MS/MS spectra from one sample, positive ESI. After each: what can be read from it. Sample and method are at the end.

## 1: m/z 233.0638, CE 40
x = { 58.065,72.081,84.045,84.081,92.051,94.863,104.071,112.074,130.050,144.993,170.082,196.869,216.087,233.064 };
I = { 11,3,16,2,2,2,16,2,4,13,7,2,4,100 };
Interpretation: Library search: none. No confident formula. Fragments with one fitting formula: 130.050 C5H8NO3+, 84.045 C4H6NO+, 58.065 C3H8N+. Retention 498 s.

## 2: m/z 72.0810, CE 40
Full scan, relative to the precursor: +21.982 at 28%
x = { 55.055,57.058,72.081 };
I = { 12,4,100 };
ann = ["C4H7+","","C4H10N+ (precursor)"]
Interpretation: Composition C4H10N+; not identified further. Confidence 1.00. Retention 498 s.

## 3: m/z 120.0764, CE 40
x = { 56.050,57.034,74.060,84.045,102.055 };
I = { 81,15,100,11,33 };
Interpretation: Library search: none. No confident formula. Fragments with one fitting formula: 74.060 C3H8NO+. The spectrum may be mixed. Retention 509 s.

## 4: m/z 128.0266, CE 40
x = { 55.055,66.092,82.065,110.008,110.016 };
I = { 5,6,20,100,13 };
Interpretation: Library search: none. No confident formula. The spectrum may be mixed. Retention 510 s.

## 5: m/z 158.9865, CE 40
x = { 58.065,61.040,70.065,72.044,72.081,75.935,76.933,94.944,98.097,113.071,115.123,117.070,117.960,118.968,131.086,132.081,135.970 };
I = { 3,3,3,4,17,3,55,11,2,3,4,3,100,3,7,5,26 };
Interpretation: Reads as inorganic or metal-containing ion. Confidence 0.80. Retention 498 s.

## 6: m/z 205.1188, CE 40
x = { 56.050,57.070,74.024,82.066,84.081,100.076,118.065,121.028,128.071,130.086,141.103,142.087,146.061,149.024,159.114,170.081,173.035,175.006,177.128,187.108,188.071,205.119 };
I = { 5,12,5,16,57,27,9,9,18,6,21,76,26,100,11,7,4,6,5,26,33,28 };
ann = ["C3H6N+","C4H9+","C2H4NO2+","C5H8N+","C5H10N+","C5H10NO+","","","C6H10NO2+","C6H12NO2+","C7H13N2O+","C7H12NO2+","","","C7H15N2O2+","C8H12NO3+","","","","C8H15N2O3+","","C8H17N2O4+ (precursor)"]
Interpretation: Ion C8H17N2O4+, likely [M+H]+ of C8H16N2O4; structure open. Class: Carboxylic acids and derivatives. Confidence 0.98. The spectrum may be mixed. Retention 508 s.
Ranked candidates for C8H16N2O4 [M+H]+: 0.15 N(6)-acetyl-N(6)-hydroxy-lysine, CC(=O)N(O)CCCCC(N)C(=O)O; 0.85 not listed

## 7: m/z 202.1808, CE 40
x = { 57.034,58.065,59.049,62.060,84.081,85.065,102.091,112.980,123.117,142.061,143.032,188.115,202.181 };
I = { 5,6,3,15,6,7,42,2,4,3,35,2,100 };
ann = ["C3H5O+","C3H8N+","C3H7O+","C2H8NO+","C5H10N+ tetrahydropyridinium (piperidine type)","C5H9O+","C5H12NO+","","C9H15+","","","","C11H24NO2+ (precursor)"]
Interpretation: [M+H]+ of C11H23NO2, probably 4-Hydroxy-1-(2-hydroxyethyl)-2,2,6,6-tetramethylpiperidine, CC1(C)CC(O)CC(C)(C)N1CCO. Confidence 0.77. The spectrum may be mixed. Retention 502 s.
Ranked candidates for C11H23NO2 [M+H]+: 0.77 4-Hydroxy-1-(2-hydroxyethyl)-2,2,6,6-tetramethylpiperidine, CC1(C)CC(O)CC(C)(C)N1CCO; 0.23 not listed

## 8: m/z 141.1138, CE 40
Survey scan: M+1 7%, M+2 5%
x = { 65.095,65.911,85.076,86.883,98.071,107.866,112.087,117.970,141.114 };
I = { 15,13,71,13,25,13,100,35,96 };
ann = ["","","C4H9N2+","","C4H8N3+","","C5H10N3+","","C6H13N4+ (precursor)"]
Interpretation: Tentatively Methenamine, C1N2CN3CN1CN(C2)C3 (C6H12N4, [M+H]+). Confidence 0.67. Retention 507 s.
Ranked candidates for C6H12N4 [M+H]+: 0.67 Methenamine, C1N2CN3CN1CN(C2)C3; 0.07 1,3,5,7-tetrazatricyclo[5.1.1.13,5]decane, C1N2CN1CN1CN(C1)C2; 0.03 2-imidazolidin-2-ylideneimidazolidine, C1CNC(=C2NCCN2)N1; 0.23 not listed

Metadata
Instrument: Thermo Q Exactive HF-X Orbitrap
Sample: run type: pooled QC; method: positive ion data-dependent MS/MS; material: Blood (serum); chromatography: HILIC; SeQuant ZIC- pHILIC (150 x 2.1mm,5um)
Study: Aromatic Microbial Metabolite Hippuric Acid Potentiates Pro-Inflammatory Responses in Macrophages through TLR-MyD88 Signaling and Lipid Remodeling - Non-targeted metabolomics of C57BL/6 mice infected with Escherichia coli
